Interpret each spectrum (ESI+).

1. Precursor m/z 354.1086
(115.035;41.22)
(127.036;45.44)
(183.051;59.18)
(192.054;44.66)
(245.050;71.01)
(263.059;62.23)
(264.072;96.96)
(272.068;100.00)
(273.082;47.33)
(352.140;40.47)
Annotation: Formula candidates: C16H18F2N3O2S+ 0.86. If right, neutral C16H17F2N3O2S, [M+H]+. Under C16H18F2N3O2S+: fragments: 245.050 C13H7F2N2O+, 127.036 C7H5F2+, 115.035 C6H5F2+. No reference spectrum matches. Elutes at 0.2 min.

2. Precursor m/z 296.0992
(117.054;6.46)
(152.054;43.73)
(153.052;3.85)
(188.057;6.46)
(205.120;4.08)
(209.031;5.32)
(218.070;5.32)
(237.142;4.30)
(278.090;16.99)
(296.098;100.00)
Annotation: Formula candidates: C9H19N3O6P+ 0.12. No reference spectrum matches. Elutes at 0.3 min.

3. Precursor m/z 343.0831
(105.031;19.21) (C7H5O+)
(163.074;100.00) (C10H11O2+)
(164.077;14.98)
(217.094;9.77)
(262.118;14.00)
(283.057;20.19) (C16H11O5+)
(304.174;9.77)
(320.157;10.75)
(325.066;14.98) (C18H13O6+)
(327.081;9.77)
Annotation: Best ion formula, uncertain: C18H15O7+. This scan alone may not settle the call. Estimated probability 0.79. Elutes at 2.2 min.

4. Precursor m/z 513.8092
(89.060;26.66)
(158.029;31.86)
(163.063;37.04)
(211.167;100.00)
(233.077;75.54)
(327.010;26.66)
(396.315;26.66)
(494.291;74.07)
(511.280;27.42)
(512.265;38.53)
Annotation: Fragments with one fitting formula: 89.060 C4H9O2+. No confident formula. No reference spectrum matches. Elutes at 2.9 min.

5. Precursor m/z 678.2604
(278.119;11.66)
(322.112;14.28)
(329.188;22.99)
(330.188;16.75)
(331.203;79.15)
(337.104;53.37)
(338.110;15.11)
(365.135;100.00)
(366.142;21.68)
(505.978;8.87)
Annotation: Formula candidates: C29H44NO17+ 0.35. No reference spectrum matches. Elutes at 3.1 min.

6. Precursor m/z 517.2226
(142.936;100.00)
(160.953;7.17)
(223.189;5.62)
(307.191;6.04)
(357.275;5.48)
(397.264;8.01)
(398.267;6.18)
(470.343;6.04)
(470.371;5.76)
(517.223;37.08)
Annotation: Best ion formula, uncertain: C26H38NaO7S+. This ion alone may not settle the call. Much of the strong signal is not assigned to this ion. Elutes at 3.6 min.

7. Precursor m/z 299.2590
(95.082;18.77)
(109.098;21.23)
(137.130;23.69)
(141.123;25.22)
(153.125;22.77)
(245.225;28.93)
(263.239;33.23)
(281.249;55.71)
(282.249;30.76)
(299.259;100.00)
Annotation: Best ion formula, uncertain: C18H35O3+. Elutes at 4.2 min.

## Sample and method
Source: Homo sapiens
Instrument: maXis
Material: feces
Clinical group: healthy
Data set: DrugMetabolism
MassIVE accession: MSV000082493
